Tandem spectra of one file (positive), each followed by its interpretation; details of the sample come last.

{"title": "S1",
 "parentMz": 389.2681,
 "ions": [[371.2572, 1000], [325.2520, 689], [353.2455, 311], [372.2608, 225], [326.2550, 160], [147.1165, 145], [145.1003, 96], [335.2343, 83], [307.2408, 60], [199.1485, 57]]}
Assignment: Precursor loses H2O to 371.2572, CH2O2 + H2O to 325.2520. Assigned ions: 371.2572 C24H35O3+, 353.2455 C24H33O2+, 325.2520 C23H33O+, 147.1165 C11H15+. Tentatively 3,12-Diketocholanic acid, CC(CCC(=O)O)C1CCC2C3CCC4CC(=O)CCC4(C)C3CC(=O)C12C or a related isomer (C24H36O4, [M+H]+). Confidence 0.51. Retention 3.5 min.
Structure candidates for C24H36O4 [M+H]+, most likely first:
  3,12-Diketocholanic acid, CC(CCC(=O)O)C1CCC2C3CCC4CC(=O)CCC4(C)C3CC(=O)C12C, p=0.32
  7,12-Dioxo-5beta-cholan-24-oic acid, CC(CCC(=O)O)C1CCC2C3C(=O)CC4CCCCC4(C)C3CC(=O)C12C, p=0.05
  not listed, p=0.63

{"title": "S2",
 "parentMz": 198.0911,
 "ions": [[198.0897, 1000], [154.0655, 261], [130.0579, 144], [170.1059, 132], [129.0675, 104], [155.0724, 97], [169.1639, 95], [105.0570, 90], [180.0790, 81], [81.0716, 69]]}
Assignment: Tentative composition C13H12NO+. Retention 3.4 min.

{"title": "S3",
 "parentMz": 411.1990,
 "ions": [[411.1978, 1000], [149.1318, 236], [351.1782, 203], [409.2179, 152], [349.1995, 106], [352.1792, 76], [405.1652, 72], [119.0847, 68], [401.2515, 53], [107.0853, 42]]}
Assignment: Precursor loses C2H4O2 to 351.1782. Tentative composition C19H32NaO8+. Retention 3.4 min.

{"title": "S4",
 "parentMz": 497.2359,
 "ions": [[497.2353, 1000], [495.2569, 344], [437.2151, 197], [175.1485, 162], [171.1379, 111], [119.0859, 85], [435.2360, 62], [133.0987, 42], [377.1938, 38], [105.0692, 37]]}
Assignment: Precursor loses C2H4O2 to 437.2151. Peaks explained: 435.2360 C22H36NaO7+, 175.1485 C13H19+, 171.1379 C10H19O2+, 119.0859 C9H11+, 105.0692 C8H9+. Tentative composition C23H38NaO10+. Confidence 0.68. Retention 3.5 min.

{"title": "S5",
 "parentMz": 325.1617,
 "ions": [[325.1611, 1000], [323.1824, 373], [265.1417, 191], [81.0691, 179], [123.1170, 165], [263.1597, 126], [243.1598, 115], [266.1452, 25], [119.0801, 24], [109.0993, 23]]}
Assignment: Tentative composition C15H26NaO6+. This ion alone may not settle the call. Retention 3.3 min.

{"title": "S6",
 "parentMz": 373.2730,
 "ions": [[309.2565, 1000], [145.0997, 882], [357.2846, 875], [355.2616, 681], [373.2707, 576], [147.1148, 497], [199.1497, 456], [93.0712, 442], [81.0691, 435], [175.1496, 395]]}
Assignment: Precursor loses H2O to 355.2616, CH2O2 + H2O to 309.2565. Fragment formulas: 355.2616 C24H35O2+, 309.2565 C23H33+, 81.0691 C6H9+. Ion formula C24H37O3+; adduct and structure open. Retention 3.5 min.

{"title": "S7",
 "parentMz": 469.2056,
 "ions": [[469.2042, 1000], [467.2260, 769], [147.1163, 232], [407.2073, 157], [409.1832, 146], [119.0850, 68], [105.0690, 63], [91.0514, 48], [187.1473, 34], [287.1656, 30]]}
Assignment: Precursor loses C2H4O2 to 409.1832. Tentative composition C21H34NaO10+. This ion alone may not settle the call. Retention 3.1 min.

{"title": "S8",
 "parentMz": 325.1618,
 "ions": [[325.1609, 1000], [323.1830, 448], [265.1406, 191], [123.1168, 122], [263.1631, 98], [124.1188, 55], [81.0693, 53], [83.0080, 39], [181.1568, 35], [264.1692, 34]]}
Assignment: Precursor loses C2H4O2 to 265.1406. Tentative composition C15H26NaO6+. This ion alone may not settle the call. Retention 3.3 min.

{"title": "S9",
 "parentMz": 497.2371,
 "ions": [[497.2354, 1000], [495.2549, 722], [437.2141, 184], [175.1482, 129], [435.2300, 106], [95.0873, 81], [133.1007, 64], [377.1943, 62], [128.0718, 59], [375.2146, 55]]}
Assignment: Small ions: 133.1007 C10H13+. Formula: undetermined. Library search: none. Retention 3.4 min.

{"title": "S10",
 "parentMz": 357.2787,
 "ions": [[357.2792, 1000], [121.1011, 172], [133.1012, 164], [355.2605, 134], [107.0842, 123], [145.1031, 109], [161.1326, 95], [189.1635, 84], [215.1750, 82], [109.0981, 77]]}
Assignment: Main product ions: 161.1326 C12H17+, 133.1012 C10H13+, 121.1011 C9H13+. Ion formula C24H37O2+; adduct and structure open. Retention 3.5 min.

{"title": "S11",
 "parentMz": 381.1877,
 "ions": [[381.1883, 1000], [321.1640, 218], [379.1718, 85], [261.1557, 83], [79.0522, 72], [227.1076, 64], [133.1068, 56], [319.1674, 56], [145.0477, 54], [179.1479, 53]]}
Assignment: Tentative composition C18H30NaO7+. Retention 3.1 min.

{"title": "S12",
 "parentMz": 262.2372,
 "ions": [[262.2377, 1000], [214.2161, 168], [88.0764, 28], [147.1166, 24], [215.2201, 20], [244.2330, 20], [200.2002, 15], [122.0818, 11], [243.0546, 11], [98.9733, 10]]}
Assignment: Tentative composition C14H32NO3+. This scan alone may not settle the call. Confidence 0.73. Retention 3.1 min.

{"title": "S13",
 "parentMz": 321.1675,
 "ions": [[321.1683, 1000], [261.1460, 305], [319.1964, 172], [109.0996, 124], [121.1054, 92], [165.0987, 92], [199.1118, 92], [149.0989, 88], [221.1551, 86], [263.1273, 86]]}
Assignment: Precursor loses C2H4O2 to 261.1460. Tentative composition C16H26NaO5+. This scan alone may not settle the call. Retention 3.2 min.

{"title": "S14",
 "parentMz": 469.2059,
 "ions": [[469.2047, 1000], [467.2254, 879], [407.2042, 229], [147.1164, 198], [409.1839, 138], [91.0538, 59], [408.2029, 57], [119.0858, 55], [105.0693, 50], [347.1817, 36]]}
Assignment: Precursor loses C2H4O2 to 409.1839. Tentative composition C21H34NaO10+. This ion alone may not settle the call. Retention 3.2 min.

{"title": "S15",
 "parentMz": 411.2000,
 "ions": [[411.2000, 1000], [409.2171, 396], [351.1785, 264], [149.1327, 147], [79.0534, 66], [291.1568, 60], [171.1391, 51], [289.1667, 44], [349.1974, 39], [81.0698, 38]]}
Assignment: Precursor loses C2H4O2 to 351.1785. Assigned ions: 351.1785 C19H27O6+, 291.1568 C15H24NaO4+, 149.1327 C11H17+, 79.0534 C6H7+. C19H32NaO8+; most likely C19H32O8 as [M+Na]+. No structure assigned. Confidence 0.83. Retention 3.3 min.

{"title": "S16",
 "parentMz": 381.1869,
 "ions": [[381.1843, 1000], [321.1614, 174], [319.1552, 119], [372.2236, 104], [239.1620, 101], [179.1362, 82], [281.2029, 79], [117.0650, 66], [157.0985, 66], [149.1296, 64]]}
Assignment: Small ions: 117.0650 C4H9N2O2+. Formula: undetermined. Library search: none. Retention 3.2 min.

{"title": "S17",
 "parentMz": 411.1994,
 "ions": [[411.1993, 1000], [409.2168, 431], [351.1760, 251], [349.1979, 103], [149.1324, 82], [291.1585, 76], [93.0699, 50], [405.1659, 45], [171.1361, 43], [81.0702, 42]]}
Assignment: C19H32NaO8+; most likely C19H32O8 as [M+Na]+. No structure assigned. Confidence 0.87. Retention 3.4 min.

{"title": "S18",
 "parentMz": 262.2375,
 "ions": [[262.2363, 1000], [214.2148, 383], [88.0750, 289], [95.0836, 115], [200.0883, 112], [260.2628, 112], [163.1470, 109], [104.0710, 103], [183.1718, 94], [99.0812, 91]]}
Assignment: Tentative composition C14H32NO3+. This scan alone may not settle the call. Retention 3.2 min.

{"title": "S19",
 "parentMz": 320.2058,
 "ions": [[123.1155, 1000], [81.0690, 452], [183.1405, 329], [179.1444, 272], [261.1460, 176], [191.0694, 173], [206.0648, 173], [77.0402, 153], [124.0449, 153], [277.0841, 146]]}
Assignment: Ion formula C15H30NO6+; adduct and structure open. This scan alone may not settle the call. Retention 3.3 min.

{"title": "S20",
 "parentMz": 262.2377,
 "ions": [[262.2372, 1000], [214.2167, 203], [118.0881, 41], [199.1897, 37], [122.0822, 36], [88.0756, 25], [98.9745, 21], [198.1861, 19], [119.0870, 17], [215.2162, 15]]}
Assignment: Main product ions: 214.2167 C13H28NO+, 88.0756 C4H10NO+. Tentative composition C14H32NO3+. Confidence 0.84. Retention 3.1 min.

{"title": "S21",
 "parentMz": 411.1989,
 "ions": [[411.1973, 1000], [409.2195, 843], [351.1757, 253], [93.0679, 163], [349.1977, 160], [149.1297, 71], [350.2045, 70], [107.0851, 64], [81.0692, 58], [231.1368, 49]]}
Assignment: Fragments: 351.1757 C17H28NaO6+, 349.1977 C18H30NaO5+, 107.0851 C8H11+, 81.0692 C6H9+. C19H32NaO8+; most likely C19H32O8 as [M+Na]+. No structure assigned. Retention 3.4 min.

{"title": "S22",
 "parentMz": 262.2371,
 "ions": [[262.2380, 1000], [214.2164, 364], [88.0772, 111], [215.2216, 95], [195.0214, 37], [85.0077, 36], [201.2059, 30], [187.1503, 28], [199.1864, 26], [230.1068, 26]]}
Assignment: Tentative composition C14H32NO3+. This scan alone may not settle the call. Confidence 0.73. Retention 3.2 min.

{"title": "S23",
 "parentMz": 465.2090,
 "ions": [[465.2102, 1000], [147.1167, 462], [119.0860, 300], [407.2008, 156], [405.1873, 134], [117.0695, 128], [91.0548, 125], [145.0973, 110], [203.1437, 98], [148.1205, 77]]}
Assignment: Precursor loses C2H4O2 to 405.1873. Ion formula C22H34NaO9+; adduct and structure open. This scan alone may not settle the call. Confidence 0.93. Retention 3.1 min.

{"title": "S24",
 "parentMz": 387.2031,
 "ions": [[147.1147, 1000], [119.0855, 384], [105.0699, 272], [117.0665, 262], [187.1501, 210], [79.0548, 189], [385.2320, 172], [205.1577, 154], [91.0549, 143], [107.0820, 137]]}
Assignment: Small ions: 119.0855 C9H11+, 105.0699 C8H9+. Formula: undetermined. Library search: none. Retention 3.2 min.

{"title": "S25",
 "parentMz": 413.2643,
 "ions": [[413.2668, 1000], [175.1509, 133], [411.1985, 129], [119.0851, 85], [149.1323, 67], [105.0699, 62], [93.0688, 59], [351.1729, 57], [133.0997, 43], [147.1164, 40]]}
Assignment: Tentative composition C24H38NaO4+. This ion alone may not settle the call. Retention 3.5 min.

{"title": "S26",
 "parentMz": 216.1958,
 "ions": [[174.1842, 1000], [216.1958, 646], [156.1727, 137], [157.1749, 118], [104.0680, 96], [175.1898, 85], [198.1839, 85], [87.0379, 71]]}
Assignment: Precursor loses C2H2O to 174.1842. C12H26NO2+; most likely C12H25NO2 as [M+H]+. No structure assigned. This scan alone may not settle the call. Confidence 0.80. Retention 3.1 min.

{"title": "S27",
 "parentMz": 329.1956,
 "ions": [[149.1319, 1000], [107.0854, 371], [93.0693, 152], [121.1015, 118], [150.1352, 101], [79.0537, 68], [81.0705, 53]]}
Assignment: Precursor loses C6H12O6 to 149.1319. Fragment formulas: 149.1319 C11H17+, 121.1015 C9H13+, 107.0854 C8H11+, 93.0693 C7H9+, 81.0705 C6H9+, 79.0537 C6H7+. C17H29O6+; most likely C17H28O6 as [M+H]+. No structure assigned. Confidence 0.90. Retention 3.4 min.

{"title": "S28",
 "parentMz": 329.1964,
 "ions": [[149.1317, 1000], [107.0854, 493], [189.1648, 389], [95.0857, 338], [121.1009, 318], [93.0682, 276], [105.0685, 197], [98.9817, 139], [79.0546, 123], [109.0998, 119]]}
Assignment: C17H29O6+; most likely C17H28O6 as [M+H]+. No structure assigned. This scan alone may not settle the call. Confidence 0.87. Retention 3.4 min.

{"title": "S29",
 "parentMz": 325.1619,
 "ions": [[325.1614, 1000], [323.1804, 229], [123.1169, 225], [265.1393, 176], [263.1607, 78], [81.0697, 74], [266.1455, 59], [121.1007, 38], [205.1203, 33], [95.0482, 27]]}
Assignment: Fragment formulas: 265.1393 C13H22NaO4+, 123.1169 C9H15+. C15H26NaO6+; most likely C15H26O6 as [M+Na]+. No structure assigned. Confidence 0.94. Retention 3.3 min.
Structure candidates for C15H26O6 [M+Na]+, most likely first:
  2,2-bis(acetyloxymethyl)heptyl acetate, CCCCCC(COC(C)=O)(COC(C)=O)COC(C)=O, p=0.08
  (3,6-diacetyloxy-2,4-dimethylheptyl) acetate, CC(=O)OCC(C)C(OC(C)=O)C(C)CC(C)OC(C)=O, p=0.08
  not listed, p=0.84

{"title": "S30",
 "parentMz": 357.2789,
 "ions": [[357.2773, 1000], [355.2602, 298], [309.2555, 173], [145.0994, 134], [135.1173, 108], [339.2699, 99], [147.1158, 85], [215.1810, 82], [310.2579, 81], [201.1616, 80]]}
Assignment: Assigned ions: 147.1158 C11H15+, 135.1173 C10H15+. Ion formula C24H37O2+; adduct and structure open. Retention 3.5 min.

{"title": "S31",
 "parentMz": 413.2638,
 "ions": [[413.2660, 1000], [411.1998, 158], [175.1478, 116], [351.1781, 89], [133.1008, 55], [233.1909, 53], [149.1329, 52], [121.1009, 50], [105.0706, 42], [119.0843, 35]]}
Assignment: Tentative composition C24H38NaO4+. This ion alone may not settle the call. Confidence 0.76. Retention 3.5 min.

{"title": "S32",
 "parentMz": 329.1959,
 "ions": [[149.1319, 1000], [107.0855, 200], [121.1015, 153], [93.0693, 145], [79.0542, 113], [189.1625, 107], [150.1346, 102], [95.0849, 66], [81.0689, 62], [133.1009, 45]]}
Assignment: Precursor loses C6H12O6 to 149.1319. C17H29O6+; most likely C17H28O6 as [M+H]+. No structure assigned. Likely class: Carboxylic acids and derivatives. Confidence 0.88. Retention 3.4 min.

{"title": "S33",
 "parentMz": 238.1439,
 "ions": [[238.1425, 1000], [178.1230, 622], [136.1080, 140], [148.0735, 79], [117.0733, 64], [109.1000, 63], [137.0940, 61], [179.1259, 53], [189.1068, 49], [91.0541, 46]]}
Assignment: Precursor loses C2H4O2 to 178.1230. Fragments: 178.1230 C11H16NO+, 109.1000 C8H13+. Tentative composition C13H20NO3+. Confidence 0.80. Retention 3.1 min.

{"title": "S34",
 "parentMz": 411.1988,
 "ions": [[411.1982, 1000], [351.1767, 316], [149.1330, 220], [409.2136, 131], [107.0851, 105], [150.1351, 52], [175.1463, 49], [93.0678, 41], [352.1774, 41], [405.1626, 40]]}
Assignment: Precursor loses C2H4O2 to 351.1767. C19H32NaO8+; most likely C19H32O8 as [M+Na]+. No structure assigned. This scan alone may not settle the call. Confidence 0.84. Retention 3.4 min.

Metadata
Sample origin: Homo sapiens
Instrument: maXis
Preparation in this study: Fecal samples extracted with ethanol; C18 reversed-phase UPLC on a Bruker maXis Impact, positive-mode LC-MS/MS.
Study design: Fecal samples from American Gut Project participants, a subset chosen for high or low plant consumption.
Sample: material: feces; method: C18 RP-UPLC, Bruker maXis Impact, positive mode; extract: ethanol
Data set: AGP high/low plant consumption subset
